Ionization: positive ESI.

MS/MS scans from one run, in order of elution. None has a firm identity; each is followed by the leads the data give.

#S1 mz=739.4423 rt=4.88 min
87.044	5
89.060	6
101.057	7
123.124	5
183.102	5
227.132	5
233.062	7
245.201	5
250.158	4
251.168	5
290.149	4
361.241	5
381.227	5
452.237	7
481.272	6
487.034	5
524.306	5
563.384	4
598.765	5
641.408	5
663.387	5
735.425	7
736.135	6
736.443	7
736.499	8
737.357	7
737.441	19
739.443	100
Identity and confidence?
Fragments with one fitting formula: 89.060 C4H9O2+, 87.044 C4H7O2+. Commonly read as 89.060 (polyethylene glycol unit), though other structures fit. No formula scored well. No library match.

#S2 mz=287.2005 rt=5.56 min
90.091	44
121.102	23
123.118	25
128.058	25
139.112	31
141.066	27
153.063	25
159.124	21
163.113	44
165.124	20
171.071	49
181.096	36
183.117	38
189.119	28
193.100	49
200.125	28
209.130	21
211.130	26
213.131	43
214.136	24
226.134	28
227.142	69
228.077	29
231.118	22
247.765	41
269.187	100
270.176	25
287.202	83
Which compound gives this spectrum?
Assigned ions: 183.117 C14H15+, 139.112 C9H15O+. Ion formula probably C19H27O2+.

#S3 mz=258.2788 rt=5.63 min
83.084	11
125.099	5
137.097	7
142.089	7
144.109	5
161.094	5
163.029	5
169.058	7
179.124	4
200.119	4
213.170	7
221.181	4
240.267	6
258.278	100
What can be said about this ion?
Mass differences fit H2O to 240.267. Ion formula probably C16H36NO+. A better scan would help confirm this.
